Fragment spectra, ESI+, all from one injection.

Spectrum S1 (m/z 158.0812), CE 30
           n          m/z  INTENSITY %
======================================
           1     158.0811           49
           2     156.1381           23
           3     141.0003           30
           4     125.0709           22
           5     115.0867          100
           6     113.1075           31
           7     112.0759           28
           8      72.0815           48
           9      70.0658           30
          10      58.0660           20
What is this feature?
C7H12NO3+; most likely C7H11NO3 as [M+H]+. No structure assigned. The spectrum may be mixed. RT 2.8 min.

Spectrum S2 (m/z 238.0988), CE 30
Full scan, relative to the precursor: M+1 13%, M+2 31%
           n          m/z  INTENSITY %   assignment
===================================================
           1     238.0990          100 C13H17ClNO+ precursor
           2     236.1227           21
           3     221.0919           10
           4     220.0886           69 C13H15ClN+ (H2O lost)
           5     208.0603           11
           6     207.0570           84 C12H12ClO+ (CH5N lost)
           7     195.1127           14
           8     179.0621           67 C11H12Cl+ (C2H5NO lost)
           9     125.0154           69 C7H6Cl+ chlorobenzyl
          10     110.0716           14
Which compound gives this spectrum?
Likely Ketamine, CNC1(c2ccccc2Cl)CCCCC1=O (C13H16ClNO, [M+H]+). Likely class: Benzene and substituted derivatives. RT 2.9 min.
Candidates for C13H16ClNO [M+H]+, with the chance of each: 89% Ketamine, CNC1(c2ccccc2Cl)CCCCC1=O; 11% something else

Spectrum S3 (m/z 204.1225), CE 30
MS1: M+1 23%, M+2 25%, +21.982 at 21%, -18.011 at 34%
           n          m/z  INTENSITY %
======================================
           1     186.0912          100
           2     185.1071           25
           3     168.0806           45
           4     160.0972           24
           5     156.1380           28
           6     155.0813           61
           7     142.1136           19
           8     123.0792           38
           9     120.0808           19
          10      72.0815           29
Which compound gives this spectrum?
Best ion formula, uncertain: C9H18NO4+. Some main peaks are unassigned, so the spectrum may be mixed. RT 2.8 min.

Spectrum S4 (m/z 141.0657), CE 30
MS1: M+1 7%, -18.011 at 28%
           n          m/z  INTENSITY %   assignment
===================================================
           1     141.0657           28 C6H9N2O2+ precursor
           2     124.0586            7
           3     123.0553          100 C6H7N2O+ (H2O lost)
           4      95.0608            7 C5H7N2+ (CH2O2 lost)
           5      81.0453           13 C4H5N2+ (C2H4O2 lost)
Identity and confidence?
[M+H]+ of C6H8N2O2; best candidate, uncertain: imidazole propionate, O=C(O)CCc1c[nH]cn1. Likely class: Azoles. RT 2.9 min.
Candidates for C6H8N2O2 [M+H]+, with the chance of each: 53% imidazole propionate, O=C(O)CCc1c[nH]cn1; 5% 2-(1,2-dihydropyrazin-2-yl)acetic acid, O=C(O)CC1C=NC=CN1; 42% something else

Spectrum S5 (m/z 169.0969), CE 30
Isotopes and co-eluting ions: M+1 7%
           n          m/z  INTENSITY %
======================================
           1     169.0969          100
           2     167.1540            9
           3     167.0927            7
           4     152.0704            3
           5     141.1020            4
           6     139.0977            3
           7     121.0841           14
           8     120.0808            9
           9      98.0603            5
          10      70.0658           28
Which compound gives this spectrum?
The ion is C8H13N2O2+. A better scan would help confirm this. RT 2.8 min.

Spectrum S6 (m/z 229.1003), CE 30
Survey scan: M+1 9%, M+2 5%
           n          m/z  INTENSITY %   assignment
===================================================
           1     229.0994            8 C10H17N2O2S+ precursor
           2     211.1074           15
           3     182.1003           10
           4     181.0969          100 C9H13N2O2+ (CH4S lost)
           5     169.0969            5 C8H13N2O2+ (C2H4S lost)
           6     141.1020            7 C7H13N2O+ (C3H4OS lost)
           7     125.0710            4 C6H9N2O+ (C4H8OS lost)
           8      70.0658            4 C4H8N+ (C6H9NO2S lost)
What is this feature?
[M+H]+ of C10H16N2O2S; a weak lead is cyclo(methionylpropyl), CSCCC1NC(=O)C2CCCN2C1=O or something close to it. RT 2.9 min.
Candidates for C10H16N2O2S [M+H]+, with the chance of each: 57% cyclo(methionylpropyl), CSCCC1NC(=O)C2CCCN2C1=O; 43% something else

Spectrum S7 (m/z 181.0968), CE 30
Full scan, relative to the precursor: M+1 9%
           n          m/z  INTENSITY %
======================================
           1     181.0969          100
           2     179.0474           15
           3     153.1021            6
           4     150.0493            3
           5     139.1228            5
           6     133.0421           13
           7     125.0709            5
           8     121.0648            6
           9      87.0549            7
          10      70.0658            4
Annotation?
Best ion formula, uncertain: C9H13N2O2+. May be an in-source fragment. RT 2.9 min.

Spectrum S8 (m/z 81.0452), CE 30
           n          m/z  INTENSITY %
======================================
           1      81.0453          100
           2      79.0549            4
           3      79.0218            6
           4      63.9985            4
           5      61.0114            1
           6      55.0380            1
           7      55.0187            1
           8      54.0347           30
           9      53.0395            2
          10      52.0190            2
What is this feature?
Precursor loses HCN to 54.0347. Formula: undetermined. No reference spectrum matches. RT 2.9 min.

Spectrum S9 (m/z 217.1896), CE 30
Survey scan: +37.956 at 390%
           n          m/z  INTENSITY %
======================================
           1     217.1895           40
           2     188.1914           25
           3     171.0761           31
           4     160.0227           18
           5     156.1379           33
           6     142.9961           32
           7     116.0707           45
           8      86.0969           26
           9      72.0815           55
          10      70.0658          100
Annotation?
Fragments with one fitting formula: 116.0707 C5H10NO2+, 86.0969 C5H12N+. Often a marker: 86.0969 (leucine or isoleucine immonium); isomers are possible. Formula: undetermined. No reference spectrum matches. RT 2.9 min.

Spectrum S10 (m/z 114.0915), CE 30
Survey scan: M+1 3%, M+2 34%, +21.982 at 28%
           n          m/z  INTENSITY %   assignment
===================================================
           1     114.0915          100 C6H12NO+ precursor
           2      98.0604            4 C5H8NO+ (CH4 lost)
           3      96.0812           16 C6H10N+ (H2O lost)
           4      79.0548            3 C6H7+ (H2O + NH3 lost)
           5      72.0815           23 C4H10N+ (C2H2O lost)
           6      70.0658           22 C4H8N+ (C2H4O lost)
           7      69.0706            5 C5H9+ (CH3NO lost)
           8      68.0502            4 C4H6N+ (C2H6O lost)
           9      55.0551            4 C4H7+ (C2H5NO lost)
          10      55.0187            4 C3H3O+ (C3H9N lost)
What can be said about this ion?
C6H12NO+; most likely C6H11NO as [M+H]+. No structure assigned. RT 2.9 min.

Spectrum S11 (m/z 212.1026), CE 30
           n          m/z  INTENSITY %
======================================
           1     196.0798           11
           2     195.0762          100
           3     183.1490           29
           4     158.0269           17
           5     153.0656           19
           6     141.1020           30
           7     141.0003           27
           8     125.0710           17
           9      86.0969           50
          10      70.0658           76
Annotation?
Precursor loses NH3 to 195.0762. Fragments with one fitting formula: 153.0656 C7H9N2O2+, 141.1020 C7H13N2O+, 125.0710 C6H9N2O+, 86.0969 C5H12N+, 70.0658 C4H8N+. Often a marker: 86.0969 (leucine or isoleucine immonium), 70.0658 (proline immonium); isomers are possible. Formula: undetermined. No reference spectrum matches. The spectrum may be mixed. RT 2.9 min.

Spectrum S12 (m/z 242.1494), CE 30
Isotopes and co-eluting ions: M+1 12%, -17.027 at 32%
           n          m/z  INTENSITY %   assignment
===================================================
           1     240.0957           12
           2     225.1229           70 C11H17N2O3+ (NH3 lost)
           3     209.0538           13
           4     198.1317           12
           5     197.1281          100 C10H17N2O2+ (CH3NO lost)
           6     181.0589           12
           7     129.0658           12 C5H9N2O2+ (C6H11NO lost)
           8     127.0123           12
           9      86.0969           74 C5H12N+ (C6H8N2O3 lost)
          10      84.0448           18 C4H6NO+ (C7H14N2O2 lost)
What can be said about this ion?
[M+H]+ of C11H19N3O3; a weak lead is CC(C)CC1NC(=O)C(CCC(N)=O)NC1=O or something close to it. Likely class: Carboxylic acids and derivatives. RT 2.9 min.
Candidates for C11H19N3O3 [M+H]+, with the chance of each: 60% CC(C)CC1NC(=O)C(CCC(N)=O)NC1=O; 3% 3-(5-butan-2-yl-3,6-dioxopiperazin-2-yl)propanamide, CCC(C)C1NC(=O)C(CCC(N)=O)NC1=O (in silico); 37% something else

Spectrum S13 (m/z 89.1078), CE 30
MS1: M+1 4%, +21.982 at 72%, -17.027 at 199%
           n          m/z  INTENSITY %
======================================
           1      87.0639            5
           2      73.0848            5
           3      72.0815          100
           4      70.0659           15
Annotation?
Precursor loses NH3 to 72.0815. Fragments with one fitting formula: 72.0815 C4H10N+. Formula: undetermined. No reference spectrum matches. RT 2.8 min.

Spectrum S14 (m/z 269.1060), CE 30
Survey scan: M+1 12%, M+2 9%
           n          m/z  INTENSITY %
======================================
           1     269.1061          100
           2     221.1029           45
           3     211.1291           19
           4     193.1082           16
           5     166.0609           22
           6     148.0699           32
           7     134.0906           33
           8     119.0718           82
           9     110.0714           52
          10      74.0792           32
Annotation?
Precursor loses CH4S to 221.1029. Fragments with one fitting formula: 110.0714 C5H8N3+. Often a marker: 110.0714 (histidine immonium); isomers are possible. Formula: undetermined. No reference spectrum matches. RT 2.8 min.

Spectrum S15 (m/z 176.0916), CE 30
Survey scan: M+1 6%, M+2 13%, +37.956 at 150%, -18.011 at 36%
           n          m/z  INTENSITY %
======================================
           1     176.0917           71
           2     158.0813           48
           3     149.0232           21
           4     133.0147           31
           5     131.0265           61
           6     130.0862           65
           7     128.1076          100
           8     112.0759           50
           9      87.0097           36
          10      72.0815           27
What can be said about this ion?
C7H14NO4+; most likely C7H13NO4 as [M+H]+. No structure assigned. RT 2.8 min.

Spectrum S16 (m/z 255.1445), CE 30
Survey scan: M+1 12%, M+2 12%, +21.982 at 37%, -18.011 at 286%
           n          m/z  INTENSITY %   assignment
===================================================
           1     253.1942           14
           2     253.1561           12
           3     239.1218           12
           4     238.1182          100 C11H16N3O3+ (NH3 lost)
           5     195.1126           40 C10H15N2O2+ (CH4N2O lost)
           6     183.0527            7
           7     182.0493           11
           8     134.0544           14
           9     110.0715           11 C5H8N3+ (C6H11NO3 lost)
          10      70.0658           16 C4H8N+ (C7H11N3O3 lost)
Which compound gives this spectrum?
C11H19N4O3+; most likely C11H18N4O3 as [M+H]+. No structure assigned. A better scan would help confirm this. RT 2.8 min.
Candidates for C11H18N4O3 [M+H]+, with the chance of each: 18% NC(=O)NCCCC1NC(=O)C2CCCN2C1=O (in silico); 82% something else

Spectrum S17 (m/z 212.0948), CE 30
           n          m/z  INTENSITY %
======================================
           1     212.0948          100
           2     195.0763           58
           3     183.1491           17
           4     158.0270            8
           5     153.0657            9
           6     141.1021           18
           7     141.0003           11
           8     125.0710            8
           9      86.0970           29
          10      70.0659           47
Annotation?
Best ion formula, uncertain: C7H18NO4S+. This spectrum alone may not be enough to confirm it. The spectrum may be mixed. RT 2.9 min.

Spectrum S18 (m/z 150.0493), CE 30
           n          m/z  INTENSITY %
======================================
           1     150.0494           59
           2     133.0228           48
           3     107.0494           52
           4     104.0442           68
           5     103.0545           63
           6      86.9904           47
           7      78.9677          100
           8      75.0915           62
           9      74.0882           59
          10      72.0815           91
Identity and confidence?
Precursor loses NH3 to 133.0228, CH2O2 to 104.0442. Fragments with one fitting formula: 103.0545 C8H7+. Formula: undetermined. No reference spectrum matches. RT 2.7 min.

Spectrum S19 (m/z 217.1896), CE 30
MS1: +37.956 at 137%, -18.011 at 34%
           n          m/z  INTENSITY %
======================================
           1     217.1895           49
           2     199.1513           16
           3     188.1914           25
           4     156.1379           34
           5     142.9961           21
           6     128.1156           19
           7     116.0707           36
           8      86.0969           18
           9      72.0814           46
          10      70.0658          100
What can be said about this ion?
Fragments with one fitting formula: 116.0707 C5H10NO2+, 86.0969 C5H12N+. Often a marker: 86.0969 (leucine or isoleucine immonium); isomers are possible. Formula: undetermined. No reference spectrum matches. RT 2.8 min.

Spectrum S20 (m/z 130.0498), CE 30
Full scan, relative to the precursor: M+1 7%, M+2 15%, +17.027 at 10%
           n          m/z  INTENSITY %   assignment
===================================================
           1     130.0498           26 C5H8NO3+ precursor
           2     128.1154            4
           3     128.1076            8
           4     128.0721            5
           5     103.0545           11
           6      86.0969            4
           7      85.0482            5
           8      84.0813            4
           9      84.0449          100 C4H6NO+ (CH2O2 lost)
          10      74.0243            3
Best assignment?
C5H8NO3+; most likely C5H7NO3 as [M+H]+. No structure assigned. RT 2.8 min.
Candidates for C5H7NO3 [M+H]+, with the chance of each: 12% Pyroglutamic acid, O=C1CCC(C(=O)O)N1; 8% 2-amino-3-(oxiren-2-yl)propanoic acid, NC(CC1=CO1)C(=O)O; 5% 4-Oxoproline, O=C1CNC(C(=O)O)C1; 75% something else

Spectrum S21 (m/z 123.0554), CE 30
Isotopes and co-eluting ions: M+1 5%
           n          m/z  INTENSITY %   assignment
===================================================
           1     123.0553          100 C6H7N2O+ precursor
           2     121.0841            9
           3      96.0641            3
           4      95.0608           35 C5H7N2+ (CO lost)
           5      82.0485            3
           6      81.0453           69 C4H5N2+ (C2H2O lost)
Best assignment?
C6H7N2O+; most likely C6H6N2O as [M+H]+. No structure assigned. RT 2.9 min.
Candidates, with the chance of each: 30% 2-Acetylpyrazine, CC(=O)c1cnccn1 as [M+H]+; 7% imidazole propionate, O=C(O)CCc1c[nH]cn1 as [M+H-H2O]+; 63% something else

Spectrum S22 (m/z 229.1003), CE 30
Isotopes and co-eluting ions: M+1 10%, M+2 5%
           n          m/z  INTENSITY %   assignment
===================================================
           1     229.0993            7 C10H17N2O2S+ precursor
           2     211.1075            6
           3     182.1003           11
           4     181.0969          100 C9H13N2O2+ (CH4S lost)
           5     125.0710            4
What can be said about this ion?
[M+H]+ of C10H16N2O2S; a weak lead is cyclo(methionylpropyl), CSCCC1NC(=O)C2CCCN2C1=O or something close to it. RT 2.7 min.
Candidates for C10H16N2O2S [M+H]+, with the chance of each: 59% cyclo(methionylpropyl), CSCCC1NC(=O)C2CCCN2C1=O; 41% something else

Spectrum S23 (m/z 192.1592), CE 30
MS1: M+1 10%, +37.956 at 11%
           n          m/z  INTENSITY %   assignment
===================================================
           1     192.1592          100 C9H22NO3+ precursor
           2     175.1519            6
           3     174.1486           56 C9H20NO2+ (H2O lost)
           4     156.1381           12 C9H18NO+ (2 H2O lost)
           5     146.0268            3
           6     145.1051            2
           7     116.1071            5 C6H14NO+ (C3H8O2 lost)
           8      98.0968            9 C6H12N+ (C3H10O3 lost)
           9      89.0431            3
          10      72.0815            3 C4H10N+ (C5H12O3 lost)
Best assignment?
Likely Triisopropanolamine, CC(O)CN(CC(C)O)CC(C)O (C9H21NO3, [M+H]+). RT 2.9 min.
Candidates for C9H21NO3 [M+H]+, with the chance of each: 84% Triisopropanolamine, CC(O)CN(CC(C)O)CC(C)O; 16% something else

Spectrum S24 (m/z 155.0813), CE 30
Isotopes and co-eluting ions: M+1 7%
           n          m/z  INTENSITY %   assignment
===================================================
           1     155.0813          100 C7H11N2O2+ precursor
           2     153.1021            4
           3     136.0756            5
           4     127.1230            5
           5     127.0866           10 C6H11N2O+ (CO lost)
           6     115.0868            3
           7      98.0604            3 C5H8NO+ (C2H3NO lost)
           8      95.0608            6 C5H7N2+ (C2H4O2 lost)
           9      70.0658            9 C4H8N+ (C3H3NO2 lost)
          10      58.0660            5 C3H8N+ (C4H3NO2 lost)
Which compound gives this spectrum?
C7H11N2O2+; most likely C7H10N2O2 as [M+H]+. No structure assigned. RT 2.8 min.
Candidates for C7H10N2O2 [M+H]+, with the chance of each: 10% Cyclo-prolylglycine, O=C1NCC(=O)N2CCCC12; 90% something else

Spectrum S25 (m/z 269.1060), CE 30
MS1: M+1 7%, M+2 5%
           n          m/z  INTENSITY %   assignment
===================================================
           1     269.1061          100 C11H17N4O2S+ precursor
           2     241.1113           13 C10H17N4OS+ (CO lost)
           3     221.1030           38 C10H13N4O2+ (CH4S lost)
           4     196.0900           12 C9H14N3S+ (C2H3NO2 lost)
           5     193.1082           19 C9H13N4O+ (C2H4OS lost)
           6     166.0609           21 C7H8N3O2+ (C4H9NS lost)
           7     148.0700           16
           8     136.0616            9
           9     119.0718           14
          10     110.0715           39 C5H8N3+ (C6H9NO2S lost)
Annotation?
Best ion formula, uncertain: C11H17N4O2S+. RT 2.9 min.
Candidates, with the chance of each: 11% methionylhistidine, CSCCC(N)C(=O)NC(Cc1cnc[nH]1)C(=O)O as [M+H-H2O]+; 6% CSCCC1NC(=O)C(Cc2cnc[nH]2)NC1=O as [M+H]+ (in silico); 3% Histidylmethionine, CSCCC(NC(=O)C(N)Cc1c[nH]cn1)C(=O)O as [M+H-H2O]+; 80% something else

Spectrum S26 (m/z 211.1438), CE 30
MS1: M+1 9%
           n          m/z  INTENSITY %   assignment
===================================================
           1     211.1439          100 C11H19N2O2+ precursor
           2     209.1031            7
           3     195.0763           34
           4     183.1490           11 C10H19N2O+ (CO lost)
           5     153.0657            5 C7H9N2O2+ (C4H10 lost)
           6     141.1021           11 C7H13N2O+ (C4H6O lost)
           7     125.0710            5 C6H9N2O+ (C5H10O lost)
           8      98.0604            4 C5H8NO+ (C6H11NO lost)
           9      86.0970           20 C5H12N+ (C6H7NO2 lost)
          10      70.0659           25 C4H8N+ (C7H11NO2 lost)
Which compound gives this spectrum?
C11H19N2O2+; most likely C11H18N2O2 as [M+H]+. No structure assigned. Likely class: Carboxylic acids and derivatives. RT 2.8 min.

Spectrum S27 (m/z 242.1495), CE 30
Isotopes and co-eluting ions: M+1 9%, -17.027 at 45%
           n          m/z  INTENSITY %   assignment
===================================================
           1     240.0958           19
           2     225.1230           73 C11H17N2O3+ (NH3 lost)
           3     222.0854           15
           4     209.0538           19
           5     197.1282          100 C10H17N2O2+ (CH3NO lost)
           6     181.0590           17
           7     127.0123           20
           8     120.0389           12
           9      86.0969           64 C5H12N+ (C6H8N2O3 lost)
          10      84.0449           19 C4H6NO+ (C7H14N2O2 lost)
Annotation?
[M+H]+ of C11H19N3O3; a weak lead is CC(C)CC1NC(=O)C(CCC(N)=O)NC1=O or something close to it. RT 2.7 min.
Candidates for C11H19N3O3 [M+H]+, with the chance of each: 34% CC(C)CC1NC(=O)C(CCC(N)=O)NC1=O; 66% something else

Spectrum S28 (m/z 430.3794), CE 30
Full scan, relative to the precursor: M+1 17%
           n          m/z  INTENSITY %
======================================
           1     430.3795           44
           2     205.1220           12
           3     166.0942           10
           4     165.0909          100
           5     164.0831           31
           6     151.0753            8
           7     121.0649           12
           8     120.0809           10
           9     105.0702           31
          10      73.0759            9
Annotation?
Fragments with one fitting formula: 121.0649 C8H9O+, 120.0809 C8H10N+, 105.0702 C8H9+, 73.0759 C3H9N2+. Formula: undetermined. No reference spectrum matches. RT 2.8 min.

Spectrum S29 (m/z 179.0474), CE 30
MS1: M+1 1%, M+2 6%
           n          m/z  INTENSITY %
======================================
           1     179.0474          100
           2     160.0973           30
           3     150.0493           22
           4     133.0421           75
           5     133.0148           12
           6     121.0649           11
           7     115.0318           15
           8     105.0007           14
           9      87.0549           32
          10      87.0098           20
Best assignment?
Precursor loses CH2O2 to 133.0421, CH2O2 + H2O to 115.0318. Fragments with one fitting formula: 87.0549 C3H7N2O+. Formula: undetermined. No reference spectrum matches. RT 2.9 min.

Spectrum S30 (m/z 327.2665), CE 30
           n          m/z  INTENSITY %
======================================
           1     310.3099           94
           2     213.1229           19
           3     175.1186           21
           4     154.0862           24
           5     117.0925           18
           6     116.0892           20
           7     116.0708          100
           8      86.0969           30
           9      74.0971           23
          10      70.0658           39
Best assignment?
Fragments with one fitting formula: 116.0708 C5H10NO2+, 86.0969 C5H12N+, 74.0971 C4H12N+, 70.0658 C4H8N+. Often a marker: 86.0969 (leucine or isoleucine immonium), 70.0658 (proline immonium); isomers are possible. Formula: undetermined. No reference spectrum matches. RT 2.9 min.

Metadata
Organism: Mus musculus gut microbiota
Mass spectrometer: Thermo Q Exactive Orbitrap
Sample: treatment: 13C-inulin; method: HILIC positive mode; dose: 4 g/L; material: culture medium of fecal microbiota; time: 24 h; chromatography: HILIC; SeQuant ZIC-HILIC (150 x 2.1mm, 5um)
Title: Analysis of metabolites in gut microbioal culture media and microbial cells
